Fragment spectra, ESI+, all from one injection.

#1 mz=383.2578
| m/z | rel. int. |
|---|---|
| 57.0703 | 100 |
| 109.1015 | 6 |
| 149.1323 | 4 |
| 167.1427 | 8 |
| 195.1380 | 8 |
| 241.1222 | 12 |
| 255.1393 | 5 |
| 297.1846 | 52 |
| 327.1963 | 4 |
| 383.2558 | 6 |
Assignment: Likely formula C25H34O3 ([M+H]+, ion C25H35O3+). Estimated probability 0.85. It comes off at 7.4 min.
Peak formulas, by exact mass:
- 383.2558 C25H35O3+ precursor
- 297.1846 C20H25O2+ loss of C5H10O
- 241.1222 C16H17O2+ loss of C9H18O
- 195.1380 C12H19O2+ loss of C13H16O
- 167.1427 C11H19O+
- 149.1323 C11H17+
- 109.1015 C8H13+
- 57.0703 C4H9+

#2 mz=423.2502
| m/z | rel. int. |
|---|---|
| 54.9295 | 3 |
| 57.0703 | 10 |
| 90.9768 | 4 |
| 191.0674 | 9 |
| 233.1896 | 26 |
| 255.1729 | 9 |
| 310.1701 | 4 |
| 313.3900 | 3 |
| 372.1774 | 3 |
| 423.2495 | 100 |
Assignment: Composition C20H40O7P+; not identified further. A better scan would help confirm this. It comes off at 7.5 min.

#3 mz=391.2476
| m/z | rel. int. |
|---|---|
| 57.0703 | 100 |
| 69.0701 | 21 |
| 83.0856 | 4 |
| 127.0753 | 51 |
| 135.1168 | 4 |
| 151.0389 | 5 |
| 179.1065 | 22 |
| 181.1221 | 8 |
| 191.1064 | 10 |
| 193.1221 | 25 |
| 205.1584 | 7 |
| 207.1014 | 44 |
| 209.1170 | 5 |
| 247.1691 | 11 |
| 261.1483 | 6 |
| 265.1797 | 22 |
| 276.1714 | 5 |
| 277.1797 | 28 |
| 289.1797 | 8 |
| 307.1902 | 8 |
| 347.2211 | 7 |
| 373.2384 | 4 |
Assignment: Likely formula C23H34O5 ([M+H]+, ion C23H35O5+). Estimated probability 0.76. It comes off at 7.5 min.
Peak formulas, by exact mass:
- 347.2211 C21H31O4+ loss of C2H4O
- 307.1902 C18H27O4+ loss of C5H8O
- 289.1797 C18H25O3+ loss of C5H10O2
- 277.1797 C17H25O3+ loss of C6H10O2
- 265.1797 C16H25O3+ loss of C7H10O2
- 261.1483 C16H21O3+ loss of C7H14O2
- 247.1691 C16H23O2+ loss of C7H12O3
- 209.1170 C12H17O3+ loss of C11H18O2
- 207.1014 C12H15O3+ loss of C11H20O2
- 205.1584 C14H21O+ loss of C9H14O4
- 193.1221 C12H17O2+ loss of C11H18O3
- 191.1064 C12H15O2+
- 181.1221 C11H17O2+
- 179.1065 C11H15O2+
- 151.0389 C8H7O3+
- 127.0753 C7H11O2+
- 69.0701 C5H9+
- 57.0703 C4H9+

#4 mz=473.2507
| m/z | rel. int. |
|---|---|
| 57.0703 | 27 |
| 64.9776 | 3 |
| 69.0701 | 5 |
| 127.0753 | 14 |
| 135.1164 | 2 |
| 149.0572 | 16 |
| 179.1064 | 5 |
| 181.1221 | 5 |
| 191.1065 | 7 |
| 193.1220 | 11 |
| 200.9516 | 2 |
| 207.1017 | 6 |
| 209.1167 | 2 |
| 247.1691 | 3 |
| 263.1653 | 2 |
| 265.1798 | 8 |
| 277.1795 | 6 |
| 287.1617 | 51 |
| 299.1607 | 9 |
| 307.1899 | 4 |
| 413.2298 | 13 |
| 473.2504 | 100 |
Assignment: Likely formula C25H38O7 ([M+Na]+, ion C25H38NaO7+). Estimated probability 0.88. It comes off at 7.6 min.
Peak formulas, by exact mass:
- 473.2504 C25H38NaO7+ precursor
- 413.2298 C23H34NaO5+ loss of C2H4O2
- 307.1899 C18H27O4+ loss of C7H11NaO3
- 299.1607 C17H24NaO3+ loss of C8H14O4
- 287.1617 C16H24NaO3+ loss of C9H14O4
- 277.1795 C17H25O3+ loss of C8H13NaO4
- 265.1798 C16H25O3+
- 247.1691 C16H23O2+
- 209.1167 C12H17O3+
- 207.1017 C12H15O3+
- 193.1220 C12H17O2+
- 191.1065 C12H15O2+
- 181.1221 C11H17O2+
- 179.1064 C11H15O2+
- 149.0572 C7H10NaO2+
- 127.0753 C7H11O2+
- 69.0701 C5H9+
- 57.0703 C4H9+

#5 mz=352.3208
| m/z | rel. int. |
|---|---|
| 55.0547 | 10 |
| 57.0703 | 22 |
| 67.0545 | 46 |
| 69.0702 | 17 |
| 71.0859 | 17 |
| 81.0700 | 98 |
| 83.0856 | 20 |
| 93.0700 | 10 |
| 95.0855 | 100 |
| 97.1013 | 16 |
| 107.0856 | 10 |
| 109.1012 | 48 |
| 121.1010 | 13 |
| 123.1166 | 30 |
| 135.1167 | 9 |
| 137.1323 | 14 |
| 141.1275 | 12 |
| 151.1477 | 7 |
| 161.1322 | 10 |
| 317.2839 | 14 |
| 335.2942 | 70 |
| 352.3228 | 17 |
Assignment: A weak lead: FA 22:3, C22H38O2, [M+NH4]+. Estimated probability 0.54. It comes off at 7.6 min.
Peak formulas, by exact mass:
- 352.3228 C22H42NO2+ precursor
- 335.2942 C22H39O2+ loss of NH3
- 317.2839 C22H37O+ loss of H2O + NH3
- 161.1322 C12H17+ loss of C10H25NO2
- 151.1477 C11H19+
- 141.1275 C9H17O+
- 137.1323 C10H17+
- 135.1167 C10H15+
- 123.1166 C9H15+
- 121.1010 C9H13+
- 109.1012 C8H13+
- 107.0856 C8H11+
- 97.1013 C7H13+
- 95.0855 C7H11+
- 93.0700 C7H9+
- 83.0856 C6H11+
- 81.0700 C6H9+
- 71.0859 C5H11+
- 69.0702 C5H9+
- 67.0545 C5H7+
- 57.0703 C4H9+
- 55.0547 C4H7+

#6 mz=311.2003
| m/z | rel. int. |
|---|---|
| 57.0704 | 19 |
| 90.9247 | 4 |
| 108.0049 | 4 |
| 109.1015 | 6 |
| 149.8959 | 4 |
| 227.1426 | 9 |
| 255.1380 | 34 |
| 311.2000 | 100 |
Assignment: Likely formula C21H26O2 ([M+H]+, ion C21H27O2+). Estimated probability 0.81. It comes off at 7.6 min.
Peak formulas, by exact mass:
- 311.2000 C21H27O2+ precursor
- 255.1380 C17H19O2+ loss of C4H8
- 227.1426 C16H19O+ loss of C5H8O
- 109.1015 C8H13+
- 57.0704 C4H9+
Candidates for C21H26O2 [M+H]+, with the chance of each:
- (3,5-ditert-butyl-4-hydroxyphenyl)-phenylmethanone, CC(C)(C)c1cc(C(=O)c2ccccc2)cc(C(C)(C)C)c1O (20%)
- (3,5-ditert-butyl-2-hydroxyphenyl)-phenylmethanone, CC(C)(C)c1cc(C(=O)c2ccccc2)c(O)c(C(C)(C)C)c1 (4%)
- other (76%)

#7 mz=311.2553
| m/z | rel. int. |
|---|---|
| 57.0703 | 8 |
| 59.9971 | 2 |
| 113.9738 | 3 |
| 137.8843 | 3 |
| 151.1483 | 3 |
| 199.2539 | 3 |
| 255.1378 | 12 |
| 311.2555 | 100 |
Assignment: Fragments with one fitting formula: 57.0703 C4H9+. No formula scored well. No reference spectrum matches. It comes off at 7.6 min.

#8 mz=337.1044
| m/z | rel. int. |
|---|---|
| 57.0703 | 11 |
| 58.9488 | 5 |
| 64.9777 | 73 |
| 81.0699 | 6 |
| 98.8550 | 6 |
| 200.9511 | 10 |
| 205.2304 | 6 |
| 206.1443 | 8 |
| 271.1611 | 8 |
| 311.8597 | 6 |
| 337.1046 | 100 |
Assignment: Ion formula probably C18H18NaO5+. A better scan would help confirm this. It comes off at 7.6 min.

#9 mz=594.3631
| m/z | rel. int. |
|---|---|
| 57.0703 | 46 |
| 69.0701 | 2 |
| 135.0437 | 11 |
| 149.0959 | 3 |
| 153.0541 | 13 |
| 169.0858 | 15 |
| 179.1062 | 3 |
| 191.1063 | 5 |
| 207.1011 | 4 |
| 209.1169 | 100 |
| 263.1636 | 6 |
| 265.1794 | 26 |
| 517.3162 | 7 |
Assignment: Candidate ion formulas, none certain: C32H52NO9+ (score 0.75, explains 72%). Top candidate: [M+NH4]+ of C32H48O9. Under C32H52NO9+: peaks explained: 517.3162 C30H45O7+, 265.1794 C16H25O3+, 263.1636 C16H23O3+, 209.1169 C12H17O3+, 191.1063 C12H15O2+, 169.0858 C9H13O3+, 153.0541 C8H9O3+, 135.0437 C8H7O2+, 57.0703 C4H9+. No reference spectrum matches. It comes off at 7.6 min.

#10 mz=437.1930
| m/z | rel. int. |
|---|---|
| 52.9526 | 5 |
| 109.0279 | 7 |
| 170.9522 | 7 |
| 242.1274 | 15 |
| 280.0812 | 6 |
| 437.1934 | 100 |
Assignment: Ion formula probably C24H30NaO6+. Estimated probability 0.62. It comes off at 7.7 min.
Peak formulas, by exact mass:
- 437.1934 C24H30NaO6+ precursor
- 242.1274 C14H19NaO2+•
- 109.0279 C6H5O2+
Candidates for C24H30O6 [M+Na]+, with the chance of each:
- Eplerenone, COC(=O)C1CC2=CC(=O)CCC2(C)C23OC2CC2(C)C(CCC24CCC(=O)O4)C13 (14%)
- other (86%)

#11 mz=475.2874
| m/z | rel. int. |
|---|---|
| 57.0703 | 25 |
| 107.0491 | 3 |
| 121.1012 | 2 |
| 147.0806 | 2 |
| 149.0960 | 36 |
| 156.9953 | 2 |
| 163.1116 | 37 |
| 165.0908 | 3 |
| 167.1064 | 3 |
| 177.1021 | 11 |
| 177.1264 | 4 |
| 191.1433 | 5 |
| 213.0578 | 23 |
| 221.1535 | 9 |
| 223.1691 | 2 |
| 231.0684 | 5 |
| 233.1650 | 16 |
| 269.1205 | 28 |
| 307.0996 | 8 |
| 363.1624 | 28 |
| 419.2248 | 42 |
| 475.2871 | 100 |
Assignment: Likely formula C28H42O4S ([M+H]+, ion C28H43O4S+). Estimated probability 0.89. It comes off at 7.7 min.
Peak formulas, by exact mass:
- 475.2871 C28H43O4S+ precursor
- 419.2248 C24H35O4S+ loss of C4H8
- 363.1624 C20H27O4S+ loss of C8H16
- 307.0996 C16H19O4S+ loss of C12H24
- 269.1205 C14H21O3S+
- 231.0684 C10H15O4S+
- 223.1691 C14H23O2+
- 221.1535 C14H21O2+
- 213.0578 C10H13O3S+
- 191.1433 C13H19O+
- 177.1264 C12H17O+
- 167.1064 C10H15O2+
- 165.0908 C10H13O2+
- 163.1116 C11H15O+
- 156.9953 C6H5O3S+
- 149.0960 C10H13O+
- 147.0806 C10H11O+
- 107.0491 C7H7O+
- 57.0703 C4H9+
Candidates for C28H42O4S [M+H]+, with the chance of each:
- CC(C)(C)c1cc(S(=O)(=O)c2cc(C(C)(C)C)c(O)c(C(C)(C)C)c2)cc(C(C)(C)C)c1O (24%)
- CC(C)(C)c1cc(O)cc(C(C)(C)C)c1S(=O)(=O)c1c(C(C)(C)C)cc(O)cc1C(C)(C)C (5%)
- CC(C)(C)CC(C)(C)c1ccc(O)c(S(=O)(=O)c2cc(C(C)(C)CC(C)(C)C)ccc2O)c1 (5%)
- 2,3-dibutyl-4-(2,3-dibutyl-4-hydroxyphenyl)sulfonylphenol, CCCCc1c(O)ccc(S(=O)(=O)c2ccc(O)c(CCCC)c2CCCC)c1CCCC (4%)
- CC(C)(C)c1cc(C(C)(C)C)c(O)c(S(=O)(=O)c2cc(C(C)(C)C)cc(C(C)(C)C)c2O)c1 (4%)
- other (58%)

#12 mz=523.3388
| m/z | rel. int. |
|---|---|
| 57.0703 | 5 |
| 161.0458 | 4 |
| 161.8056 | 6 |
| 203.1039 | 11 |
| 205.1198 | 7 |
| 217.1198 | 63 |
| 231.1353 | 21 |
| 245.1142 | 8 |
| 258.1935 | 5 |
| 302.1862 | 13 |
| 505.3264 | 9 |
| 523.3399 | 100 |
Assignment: Fragments with one fitting formula: 57.0703 C4H9+. No formula scored well. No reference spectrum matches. It comes off at 7.7 min.

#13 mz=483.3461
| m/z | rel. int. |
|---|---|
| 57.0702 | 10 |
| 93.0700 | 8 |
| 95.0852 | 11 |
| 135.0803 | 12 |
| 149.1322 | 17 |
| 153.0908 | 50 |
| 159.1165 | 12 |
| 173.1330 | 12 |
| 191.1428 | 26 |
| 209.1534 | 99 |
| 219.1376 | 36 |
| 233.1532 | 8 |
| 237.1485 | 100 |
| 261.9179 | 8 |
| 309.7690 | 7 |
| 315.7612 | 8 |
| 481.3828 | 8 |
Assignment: Candidate ion formulas, none certain: C31H47O4+ (score 0.86, explains 81%). Top candidate: [M+H]+ of C31H46O4. Under C31H47O4+: assigned ions: 237.1485 C14H21O3+, 233.1532 C15H21O2+, 219.1376 C14H19O2+, 209.1534 C13H21O2+, 191.1428 C13H19O+, 173.1330 C13H17+, 159.1165 C12H15+, 153.0908 C9H13O2+, 149.1322 C11H17+, 135.0803 C9H11O+, 95.0852 C7H11+, 93.0700 C7H9+, 57.0702 C4H9+. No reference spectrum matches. It comes off at 7.8 min.

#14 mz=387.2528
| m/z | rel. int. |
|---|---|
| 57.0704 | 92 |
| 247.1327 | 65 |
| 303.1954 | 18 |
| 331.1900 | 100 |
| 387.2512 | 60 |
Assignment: Ion formula probably C24H35O4+. Estimated probability 0.87. It comes off at 7.8 min.
Peak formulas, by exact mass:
- 387.2512 C24H35O4+ precursor
- 331.1900 C20H27O4+ loss of C4H8
- 303.1954 C19H27O3+ loss of C5H8O
- 247.1327 C15H19O3+ loss of C9H16O
- 57.0704 C4H9+

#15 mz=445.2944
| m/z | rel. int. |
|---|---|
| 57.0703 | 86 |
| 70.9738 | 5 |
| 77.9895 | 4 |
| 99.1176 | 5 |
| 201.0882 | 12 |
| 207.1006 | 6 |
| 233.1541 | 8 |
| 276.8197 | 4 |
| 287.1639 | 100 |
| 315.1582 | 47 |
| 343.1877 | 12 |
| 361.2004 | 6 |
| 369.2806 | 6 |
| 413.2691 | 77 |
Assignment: Likely formula C27H40O5 ([M+H]+, ion C27H41O5+). A better scan would help confirm this. Estimated probability 0.79. It comes off at 7.8 min.
Peak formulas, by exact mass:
- 413.2691 C26H37O4+ loss of CH4O
- 361.2004 C21H29O5+ loss of C6H12
- 315.1582 C19H23O4+ loss of C8H18O
- 287.1639 C18H23O3+ loss of C9H18O2
- 233.1541 C15H21O2+
- 207.1006 C12H15O3+
- 99.1176 C7H15+
- 57.0703 C4H9+

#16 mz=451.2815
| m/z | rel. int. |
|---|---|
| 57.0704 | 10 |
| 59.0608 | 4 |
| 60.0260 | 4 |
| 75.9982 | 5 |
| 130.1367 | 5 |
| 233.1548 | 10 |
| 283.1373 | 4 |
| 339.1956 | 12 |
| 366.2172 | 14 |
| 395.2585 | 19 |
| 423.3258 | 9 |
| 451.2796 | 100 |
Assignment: Ion formula probably C22H44O7P+. Another ion of the same compound would help confirm this. It comes off at 7.9 min.

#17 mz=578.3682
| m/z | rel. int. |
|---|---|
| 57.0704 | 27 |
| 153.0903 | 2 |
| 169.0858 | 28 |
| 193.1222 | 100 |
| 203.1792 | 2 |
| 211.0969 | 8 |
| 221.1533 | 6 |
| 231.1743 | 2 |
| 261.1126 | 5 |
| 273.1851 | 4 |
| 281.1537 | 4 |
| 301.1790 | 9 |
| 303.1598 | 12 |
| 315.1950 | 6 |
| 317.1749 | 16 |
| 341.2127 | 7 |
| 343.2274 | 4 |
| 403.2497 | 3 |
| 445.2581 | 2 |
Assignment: Likely formula C32H48O8 ([M+NH4]+, ion C32H52NO8+). Estimated probability 0.80. It comes off at 7.9 min.
Peak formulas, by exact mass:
- 343.2274 C22H31O3+
- 317.1749 C19H25O4+
- 315.1950 C20H27O3+
- 303.1598 C18H23O4+
- 301.1790 C19H25O3+
- 273.1851 C18H25O2+
- 261.1126 C15H17O4+
- 221.1533 C14H21O2+
- 211.0969 C11H15O4+
- 193.1222 C12H17O2+
- 169.0858 C9H13O3+
- 57.0704 C4H9+

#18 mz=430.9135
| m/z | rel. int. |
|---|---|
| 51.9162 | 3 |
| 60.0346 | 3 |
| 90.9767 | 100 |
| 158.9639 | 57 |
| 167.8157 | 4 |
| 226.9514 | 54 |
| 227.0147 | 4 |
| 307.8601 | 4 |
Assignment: Reads as salt cluster ion (C6H6O12Na7+). Estimated probability 0.84. It comes off at 8.0 min.

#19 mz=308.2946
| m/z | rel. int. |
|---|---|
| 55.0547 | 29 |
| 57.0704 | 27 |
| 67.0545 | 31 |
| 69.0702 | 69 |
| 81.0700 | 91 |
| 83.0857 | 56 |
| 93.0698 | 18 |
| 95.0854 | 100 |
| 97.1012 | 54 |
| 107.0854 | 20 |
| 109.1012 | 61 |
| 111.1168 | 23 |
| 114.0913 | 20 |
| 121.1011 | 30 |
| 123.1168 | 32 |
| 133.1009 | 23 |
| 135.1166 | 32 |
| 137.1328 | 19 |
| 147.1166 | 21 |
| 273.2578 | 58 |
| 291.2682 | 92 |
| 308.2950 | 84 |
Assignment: Likely formula C20H37NO ([M+H]+, ion C20H38NO+). Estimated probability 0.87. It comes off at 8.0 min.
Peak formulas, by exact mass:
- 308.2950 C20H38NO+ precursor
- 291.2682 C20H35O+ loss of NH3
- 273.2578 C20H33+ loss of H2O + NH3
- 147.1166 C11H15+ loss of C9H23NO
- 137.1328 C10H17+ loss of C10H21NO
- 135.1166 C10H15+ loss of C10H23NO
- 133.1009 C10H13+ loss of C10H25NO
- 123.1168 C9H15+ loss of C11H23NO
- 121.1011 C9H13+ loss of C11H25NO
- 114.0913 C6H12NO+ loss of C14H26
- 111.1168 C8H15+ loss of C12H23NO
- 109.1012 C8H13+ loss of C12H25NO
- 107.0854 C8H11+
- 97.1012 C7H13+
- 95.0854 C7H11+
- 93.0698 C7H9+
- 83.0857 C6H11+
- 81.0700 C6H9+
- 69.0702 C5H9+
- 67.0545 C5H7+
- 57.0704 C4H9+
- 55.0547 C4H7+

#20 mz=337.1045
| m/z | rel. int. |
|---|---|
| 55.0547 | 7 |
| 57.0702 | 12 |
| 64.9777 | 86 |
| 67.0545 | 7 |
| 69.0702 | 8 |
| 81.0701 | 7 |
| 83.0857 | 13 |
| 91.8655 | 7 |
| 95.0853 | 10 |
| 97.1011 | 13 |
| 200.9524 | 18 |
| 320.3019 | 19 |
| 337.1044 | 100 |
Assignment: Ion formula probably C18H18NaO5+. A better scan would help confirm this. It comes off at 8.0 min.

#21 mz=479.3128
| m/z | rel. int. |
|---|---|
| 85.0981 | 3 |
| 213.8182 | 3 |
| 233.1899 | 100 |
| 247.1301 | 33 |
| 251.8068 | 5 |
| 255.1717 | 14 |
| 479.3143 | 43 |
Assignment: Ion formula probably C29H44NaO4+. Another ion of the same compound would help confirm this. Estimated probability 0.58. It comes off at 8.1 min.
Peak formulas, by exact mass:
- 479.3143 C29H44NaO4+ precursor
- 255.1717 C16H24NaO+
- 247.1301 C13H20NaO3+
- 233.1899 C16H25O+

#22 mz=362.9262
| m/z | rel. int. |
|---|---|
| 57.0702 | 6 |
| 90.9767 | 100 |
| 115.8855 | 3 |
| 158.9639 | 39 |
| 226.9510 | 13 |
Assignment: Reads as salt cluster ion (C5H5O10Na6+). Estimated probability 0.94. It comes off at 8.1 min.

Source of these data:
Source given for the study: environmental samples
Acquired on: Q Exactive
Preparation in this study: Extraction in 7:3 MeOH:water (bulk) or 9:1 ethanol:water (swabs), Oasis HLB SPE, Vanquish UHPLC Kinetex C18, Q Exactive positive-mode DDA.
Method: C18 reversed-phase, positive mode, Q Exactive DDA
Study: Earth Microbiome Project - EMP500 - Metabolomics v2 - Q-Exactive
